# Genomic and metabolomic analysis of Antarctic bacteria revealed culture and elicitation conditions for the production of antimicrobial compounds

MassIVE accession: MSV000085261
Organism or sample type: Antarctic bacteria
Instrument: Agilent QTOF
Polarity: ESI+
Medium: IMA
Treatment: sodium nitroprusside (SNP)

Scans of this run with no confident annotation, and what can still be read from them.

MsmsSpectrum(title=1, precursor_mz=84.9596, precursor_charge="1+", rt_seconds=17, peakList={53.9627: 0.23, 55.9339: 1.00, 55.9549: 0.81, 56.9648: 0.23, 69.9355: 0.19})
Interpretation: Likely inorganic or metal-containing ion. Estimated probability 0.80.

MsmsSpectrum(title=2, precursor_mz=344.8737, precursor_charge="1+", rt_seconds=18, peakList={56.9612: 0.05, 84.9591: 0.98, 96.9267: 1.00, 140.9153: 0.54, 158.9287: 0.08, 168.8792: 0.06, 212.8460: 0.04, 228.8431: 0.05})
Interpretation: Likely inorganic or metal-containing ion. Estimated probability 0.80.

MsmsSpectrum(title=3, precursor_mz=108.0441, precursor_charge="1+", rt_seconds=24, peakList={50.0149: 1.00, 52.0175: 0.29, 52.0274: 0.16, 52.9993: 0.12, 53.0221: 0.17, 53.0372: (0.14, "C4H5+"), 53.9374: 0.05, 53.9970: (0.19, "C2NO+"), 55.0178: (0.26, "C3H3O+"), 55.9341: 0.94, 62.0019: (0.16, "C4N+"), 62.0145: 0.41, 63.0238: (0.78, "C5H3+")})
Interpretation: Likely formula C6H5NO ([M+H]+, ion C6H6NO+). A better scan would help confirm this. Estimated probability 0.92.
Possible structures for C6H5NO [M+H]+ (probability): 5-methylidenepyridin-2-one, C=C1C=CC(=O)N=C1 (0.08); 3-methylidenepyridin-2-one, C=C1C=CC=NC1=O (0.04); 1,4-benzoquinone imine, N=C1C=CC(=O)C=C1 (0.03); not listed (0.85)

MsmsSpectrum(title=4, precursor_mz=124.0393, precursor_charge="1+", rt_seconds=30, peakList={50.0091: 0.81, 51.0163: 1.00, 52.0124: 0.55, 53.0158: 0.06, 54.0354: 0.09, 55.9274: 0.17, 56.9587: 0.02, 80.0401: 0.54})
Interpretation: Composition C6H6NO2+; not identified further. A better scan would help confirm this. Some main peaks are unassigned, so the spectrum may be mixed.

MsmsSpectrum(title=5, precursor_mz=164.0930, precursor_charge="1+", rt_seconds=31, peakList={51.0208: 0.08, 52.0172: (0.20, "C3H2N+"), 53.0138: (0.15, "C2HN2+"), 53.0250: 0.10, 53.0392: (0.14, "C4H5+"), 54.0214: 0.09, 54.0322: 0.04, 55.9336: 0.05, 56.0485: (0.05, "C3H6N+"), 65.0135: (0.35, "C3HN2+"), 66.0205: 1.00, 67.0290: (0.18, "C3H3N2+"), 68.0342: 0.08, 77.0134: (0.26, "C4HN2+"), 79.0292: (0.18, "C4H3N2+"), 81.0352: 0.05, 92.0215: 0.11, 93.0300: 0.03, 94.0335: 0.05, 119.0337: 0.03, 148.0613: (0.05, "C6H6N5+")})
Interpretation: [M+H]+ of C7H9N5, probably 6-dimethylaminopurine, CN(C)c1ncnc2nc[nH]c12. Estimated probability 0.85.
Possible structures for C7H9N5 [M+H]+ (probability): 6-dimethylaminopurine, CN(C)c1ncnc2nc[nH]c12 (0.85); not listed (0.15)

MsmsSpectrum(title=6, precursor_mz=136.0621, precursor_charge="1+", rt_seconds=32, peakList={53.0130: (0.20, "C2HN2+"), 53.0404: 0.19, 55.0277: (0.11, "C2H3N2+"), 55.9343: 0.39, 64.0071: 0.05, 65.0137: (1.00, "C3HN2+"), 66.0105: 0.16, 67.0564: 0.09, 78.0158: 0.11, 81.9396: 0.02})
Interpretation: Composition C5H6N5+; not identified further. A better scan would help confirm this. Estimated probability 0.98.

MsmsSpectrum(title=7, precursor_mz=181.0972, precursor_charge="1+", rt_seconds=34, peakList={51.0236: (0.16, "C4H3+"), 52.9465: 0.10, 53.0421: 0.11, 56.0338: 0.10, 56.0478: (0.12, "C3H6N+"), 57.0514: 0.25, 68.0472: 0.13, 70.0308: 0.10, 70.0644: (1.00, "C4H8N+"), 71.0681: 0.17, 72.9381: 0.08, 80.0474: 0.05})
Interpretation: Composition C9H13N2O2+; not identified further. A better scan would help confirm this. Estimated probability 0.98.

MsmsSpectrum(title=8, precursor_mz=169.0967, precursor_charge="1+", rt_seconds=37, peakList={51.0243: (0.24, "C4H3+"), 53.0365: 0.20, 63.0216: (0.15, "C5H3+"), 68.0503: (0.13, "C4H6N+"), 69.0532: 0.16, 70.0656: (1.00, "C4H8N+"), 70.9944: 0.16, 77.0380: (0.10, "C6H5+"), 78.0322: (0.14, "C5H4N+"), 91.0235: 0.04})
Interpretation: Likely formula C8H12N2O2 ([M+H]+, ion C8H13N2O2+). Estimated probability 0.85.

MsmsSpectrum(title=9, precursor_mz=302.1949, precursor_charge="1+", rt_seconds=40, peakList={53.0376: (0.16, "C4H5+"), 55.0181: (0.36, "C3H3O+"), 55.0530: (0.23, "C4H7+"), 55.9312: 0.10, 56.0490: (0.10, "C3H6N+"), 57.0698: (0.17, "C4H9+"), 58.0645: (1.00, "C3H8N+"), 65.0389: (0.16, "C5H5+"), 67.0536: (0.20, "C5H7+"), 68.0480: (0.10, "C4H6N+"), 69.0705: (0.10, "C5H9+"), 70.0628: 0.22, 77.0361: 0.11, 79.0535: (0.81, "C6H7+"), 80.0598: 0.07, 81.0689: (0.69, "C6H9+"), 83.0338: 0.05, 84.0799: (0.78, "C5H10N+"), 85.0831: 0.12, 91.0533: (0.09, "C7H7+"), 93.0447: 0.10, 93.0674: 0.19, 94.0611: 0.29, 95.0860: (0.10, "C7H11+"), 98.9100: 0.11, 102.0909: (0.32, "C5H12NO+"), 103.0524: (0.30, "C8H7+"), 104.0611: 0.17, 106.0661: (0.12, "C7H8N+"), 118.0632: (0.14, "C8H8N+"), 122.0030: 0.14, 127.0563: 0.13, 142.0603: 0.11, 143.0688: (0.18, "C7H11O3+"), 158.0930: 0.12, 170.0627: 0.09})
Interpretation: Likely formula C15H27NO5 ([M+H]+, ion C15H28NO5+). Estimated probability 0.77.
Possible structures for C15H27NO5 [M+H]+ (probability): CC1(C)CC(OC(=O)CCC(=O)O)CC(C)(C)N1CCO (0.11); CC1(C)CC(O)CC(C)(C)N1CCOC(=O)CCC(=O)O (0.04); not listed (0.85)

MsmsSpectrum(title=10, precursor_mz=147.0910, precursor_charge="1+", rt_seconds=40, peakList={50.0143: 0.30, 51.0223: (1.00, "C4H3+"), 52.0265: 0.25, 53.0016: 0.05, 62.0132: 0.07, 63.0218: (0.22, "C5H3+"), 64.0256: 0.10, 65.0373: (0.10, "C5H5+"), 67.0358: 0.14, 74.0152: 0.08, 76.0152: 0.08, 77.0352: 0.10, 78.0338: (0.06, "C5H4N+"), 79.0400: 0.06, 79.0511: 0.07, 80.0464: 0.06, 81.0468: 0.09, 89.0383: (0.08, "C7H5+"), 90.0463: 0.03, 92.0491: (0.06, "C6H6N+"), 104.0442: 0.05, 117.0554: 0.05, 131.0596: (0.15, "C8H7N2+")})
Interpretation: Tentatively Dimethylbenzimidazole, Cc1cc2nc[nH]c2cc1C (C9H10N2, [M+H]+). Estimated probability 0.50.
Possible structures for C9H10N2 [M+H]+ (probability): Dimethylbenzimidazole, Cc1cc2nc[nH]c2cc1C (0.50); 1,3-Dimethylpyrrolo[1,2-a]pyrazine, Cc1cn2cccc2c(C)n1 (0.06); 3,4-Dimethylpyrrolo[1,2-a]pyrazine, Cc1ncc2cccn2c1C (0.05); not listed (0.39)

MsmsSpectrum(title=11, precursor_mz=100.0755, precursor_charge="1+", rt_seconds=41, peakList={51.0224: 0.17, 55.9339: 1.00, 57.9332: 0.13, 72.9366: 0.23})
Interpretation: Composition C5H10NO+; not identified further. Some main peaks are unassigned, so the spectrum may be mixed.

MsmsSpectrum(title=12, precursor_mz=118.0859, precursor_charge="1+", rt_seconds=42, peakList={51.0243: (0.05, "C4H3+"), 55.9313: 0.47, 58.0653: (1.00, "C3H8N+")})
Interpretation: Tentative composition C5H12NO2+. Estimated probability 0.86.

MsmsSpectrum(title=13, precursor_mz=216.1008, precursor_charge="1+", rt_seconds=46, peakList={51.0221: (0.16, "C4H3+"), 52.0248: 0.16, 53.0395: (0.19, "C4H5+"), 54.0299: 0.04, 55.9329: 0.10, 57.9867: 0.09, 62.0155: 0.12, 72.9990: 0.17, 74.9301: 0.04, 76.0308: 0.04, 77.0386: (1.00, "C6H5+"), 78.0418: 0.10, 79.0427: 0.05, 80.0480: (0.07, "C5H6N+"), 81.0434: 0.09, 89.0359: 0.11, 90.0431: 0.05, 91.0532: (0.05, "C7H7+"), 102.0437: 0.06, 103.0559: 0.33, 106.9895: 0.05, 109.0118: 0.02, 116.0582: 0.12, 117.0579: 0.06, 127.0540: (0.08, "C10H7+"), 128.0484: (0.10, "C9H6N+"), 129.0531: 0.11, 130.0649: (0.57, "C9H8N+"), 131.0798: 0.07, 156.0775: 0.04, 168.0783: 0.02})
Interpretation: Tentative composition C13H14NO2+. A better scan would help confirm this. Estimated probability 0.73.

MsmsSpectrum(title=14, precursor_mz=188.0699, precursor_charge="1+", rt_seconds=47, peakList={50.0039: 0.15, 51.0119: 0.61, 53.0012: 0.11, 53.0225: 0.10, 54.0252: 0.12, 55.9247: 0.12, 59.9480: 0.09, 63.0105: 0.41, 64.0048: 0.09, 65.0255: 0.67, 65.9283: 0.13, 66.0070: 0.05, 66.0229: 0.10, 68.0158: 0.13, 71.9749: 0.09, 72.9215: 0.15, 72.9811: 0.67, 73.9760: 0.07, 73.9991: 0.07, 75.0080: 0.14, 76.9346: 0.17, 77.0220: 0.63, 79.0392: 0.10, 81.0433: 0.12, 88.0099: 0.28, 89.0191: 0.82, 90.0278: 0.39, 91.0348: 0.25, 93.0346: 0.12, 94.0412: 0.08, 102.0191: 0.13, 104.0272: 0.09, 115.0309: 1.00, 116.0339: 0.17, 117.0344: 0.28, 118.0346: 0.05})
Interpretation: Composition C11H10NO2+; not identified further. A better scan would help confirm this. Some main peaks are unassigned, so the spectrum may be mixed.

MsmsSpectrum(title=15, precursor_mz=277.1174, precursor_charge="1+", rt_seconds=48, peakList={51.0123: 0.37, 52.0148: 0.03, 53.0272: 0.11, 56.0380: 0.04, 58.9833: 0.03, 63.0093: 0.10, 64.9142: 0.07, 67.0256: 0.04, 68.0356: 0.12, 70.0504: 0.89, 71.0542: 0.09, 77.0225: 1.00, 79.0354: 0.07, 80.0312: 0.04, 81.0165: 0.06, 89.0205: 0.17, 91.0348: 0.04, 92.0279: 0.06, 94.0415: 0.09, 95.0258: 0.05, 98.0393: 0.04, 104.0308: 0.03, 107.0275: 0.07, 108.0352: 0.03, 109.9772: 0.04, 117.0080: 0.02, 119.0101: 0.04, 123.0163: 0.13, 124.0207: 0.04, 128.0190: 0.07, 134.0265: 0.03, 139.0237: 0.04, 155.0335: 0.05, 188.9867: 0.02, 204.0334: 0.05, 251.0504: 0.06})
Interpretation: Composition C14H17N2O4+; not identified further. A better scan would help confirm this.

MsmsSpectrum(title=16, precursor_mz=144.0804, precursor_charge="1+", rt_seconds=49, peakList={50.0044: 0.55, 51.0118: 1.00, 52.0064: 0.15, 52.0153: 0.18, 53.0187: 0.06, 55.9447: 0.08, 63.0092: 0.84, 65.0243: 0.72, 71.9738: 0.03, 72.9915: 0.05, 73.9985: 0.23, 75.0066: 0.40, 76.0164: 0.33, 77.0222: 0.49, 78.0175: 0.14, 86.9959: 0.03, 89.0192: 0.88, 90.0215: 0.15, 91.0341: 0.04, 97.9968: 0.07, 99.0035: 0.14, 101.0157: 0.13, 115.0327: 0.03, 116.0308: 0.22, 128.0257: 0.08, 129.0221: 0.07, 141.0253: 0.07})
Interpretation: Composition C10H10N+; not identified further. A better scan would help confirm this. Some main peaks are unassigned, so the spectrum may be mixed.
